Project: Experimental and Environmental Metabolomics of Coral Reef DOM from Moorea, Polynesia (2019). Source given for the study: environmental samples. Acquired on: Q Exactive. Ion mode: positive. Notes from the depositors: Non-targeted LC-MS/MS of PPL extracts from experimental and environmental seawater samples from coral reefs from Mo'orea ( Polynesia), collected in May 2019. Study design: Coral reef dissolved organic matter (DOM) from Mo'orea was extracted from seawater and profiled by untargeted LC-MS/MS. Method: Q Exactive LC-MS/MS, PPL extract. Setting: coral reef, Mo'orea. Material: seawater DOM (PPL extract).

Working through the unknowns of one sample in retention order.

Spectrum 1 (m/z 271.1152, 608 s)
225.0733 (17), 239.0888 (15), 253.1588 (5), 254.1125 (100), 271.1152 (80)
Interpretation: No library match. Ranked ion formulas (unconfirmed): C17H19OS+ (80% of fragment height); C11H20NaO6+ (70% of fragment height). If C17H19OS+: fragments: 239.0888 C16H15S+, 225.0733 C15H13S+. Neutral losses: CH4O to 239.0888, C2H6O to 225.0733.

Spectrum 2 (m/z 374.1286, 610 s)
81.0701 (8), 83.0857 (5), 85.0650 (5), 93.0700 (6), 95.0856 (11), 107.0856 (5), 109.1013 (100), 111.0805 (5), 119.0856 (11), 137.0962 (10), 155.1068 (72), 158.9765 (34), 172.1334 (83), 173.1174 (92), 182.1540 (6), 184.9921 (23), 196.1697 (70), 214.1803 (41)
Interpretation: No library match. Ranked ion formulas (unconfirmed): C18H26Cl2NO3+ (100% of fragment height). Fragments with one fitting formula: 173.1174 C9H17O3+, 172.1334 C9H18NO2+, 155.1068 C9H15O2+, 137.0962 C9H13O+, 119.0856 C9H11+, 111.0805 C7H11O+, 109.1013 C8H13+, 95.0856 C7H11+, 93.0700 C7H9+, 83.0857 C6H11+, 81.0701 C6H9+.

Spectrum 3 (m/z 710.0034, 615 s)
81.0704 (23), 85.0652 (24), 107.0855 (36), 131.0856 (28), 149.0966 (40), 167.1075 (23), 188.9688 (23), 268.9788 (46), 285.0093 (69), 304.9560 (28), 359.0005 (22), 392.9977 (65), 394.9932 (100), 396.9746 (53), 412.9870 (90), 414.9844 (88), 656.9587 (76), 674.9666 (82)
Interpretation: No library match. No formula scored well. Neutral losses: H2O + NH3 to 674.9666. Fragments with one fitting formula: 149.0966 C10H13O+, 131.0856 C10H11+, 107.0855 C8H11+, 85.0652 C5H9O+, 81.0704 C6H9+.

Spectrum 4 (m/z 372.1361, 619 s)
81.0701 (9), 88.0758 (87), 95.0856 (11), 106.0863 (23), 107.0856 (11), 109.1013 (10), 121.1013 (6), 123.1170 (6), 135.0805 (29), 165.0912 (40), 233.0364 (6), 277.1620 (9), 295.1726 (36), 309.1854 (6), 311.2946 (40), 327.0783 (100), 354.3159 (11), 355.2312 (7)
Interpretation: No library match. Ranked ion formulas (unconfirmed): C21H23ClNO3+ (72% of fragment height). Neutral losses: C2H7N to 327.0783. Fragments with one fitting formula: 135.0805 C9H11O+, 123.1170 C9H15+, 121.1013 C9H13+, 109.1013 C8H13+, 107.0856 C8H11+, 106.0863 C4H12NO2+, 95.0856 C7H11+, 88.0758 C4H10NO+, 81.0701 C6H9+.

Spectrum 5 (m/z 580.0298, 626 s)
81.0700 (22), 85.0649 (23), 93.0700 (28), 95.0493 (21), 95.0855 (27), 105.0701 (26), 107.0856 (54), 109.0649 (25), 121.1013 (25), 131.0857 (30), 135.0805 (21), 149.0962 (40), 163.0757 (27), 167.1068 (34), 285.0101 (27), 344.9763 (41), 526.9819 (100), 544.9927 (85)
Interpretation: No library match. No formula scored well. Neutral losses: H2O + NH3 to 544.9927. Fragments with one fitting formula: 149.0962 C10H13O+, 135.0805 C9H11O+, 131.0857 C10H11+, 121.1013 C9H13+, 109.0649 C7H9O+, 107.0856 C8H11+, 105.0701 C8H9+, 95.0855 C7H11+, 95.0493 C6H7O+, 93.0700 C7H9+, 85.0649 C5H9O+, 81.0700 C6H9+.

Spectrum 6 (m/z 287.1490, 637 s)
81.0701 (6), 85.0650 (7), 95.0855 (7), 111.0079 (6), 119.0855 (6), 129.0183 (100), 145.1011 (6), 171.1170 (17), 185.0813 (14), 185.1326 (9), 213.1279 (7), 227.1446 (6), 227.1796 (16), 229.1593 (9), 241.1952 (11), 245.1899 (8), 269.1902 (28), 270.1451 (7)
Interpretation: Ion C14H23O6+, likely [M+H]+ of C14H22O6; structure open. Confidence 0.82.
Fragment ions: 185.0813 C9H13O4+ loss of C5H10O2; 171.1170 C13H15+ loss of CH8O6; 145.1011 C11H13+ loss of C3H10O6; 129.0183 C5H5O4+ loss of C9H18O2; 119.0855 C9H11+ loss of C5H12O6; 111.0079 C5H3O3+ loss of C9H20O3; 95.0855 C7H11+ loss of C7H12O6; 85.0650 C5H9O+; 81.0701 C6H9+

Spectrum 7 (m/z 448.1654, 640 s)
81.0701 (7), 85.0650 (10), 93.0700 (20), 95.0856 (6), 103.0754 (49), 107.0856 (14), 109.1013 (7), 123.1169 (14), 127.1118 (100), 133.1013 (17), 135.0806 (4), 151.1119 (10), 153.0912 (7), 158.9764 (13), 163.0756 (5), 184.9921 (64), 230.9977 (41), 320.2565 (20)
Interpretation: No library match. No formula scored well. Fragments with one fitting formula: 153.0912 C9H13O2+, 151.1119 C10H15O+, 133.1013 C10H13+, 127.1118 C8H15O+, 123.1169 C9H15+, 109.1013 C8H13+, 107.0856 C8H11+, 103.0754 C5H11O2+, 95.0856 C7H11+, 93.0700 C7H9+, 85.0650 C5H9O+, 81.0701 C6H9+.

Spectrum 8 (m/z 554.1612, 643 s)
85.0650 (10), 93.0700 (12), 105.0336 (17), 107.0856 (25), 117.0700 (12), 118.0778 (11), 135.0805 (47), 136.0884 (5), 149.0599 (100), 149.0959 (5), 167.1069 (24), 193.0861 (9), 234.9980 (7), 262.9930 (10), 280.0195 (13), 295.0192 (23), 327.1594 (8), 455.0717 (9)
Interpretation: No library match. Ranked ion formulas (unconfirmed): C19H34NNaO14P+ (100% of fragment height); C23H28N3O13+ (100% of fragment height). Fragments with one fitting formula: 167.1069 C10H15O2+, 149.0959 C10H13O+, 135.0805 C9H11O+, 117.0700 C9H9+, 107.0856 C8H11+, 93.0700 C7H9+, 85.0650 C5H9O+.
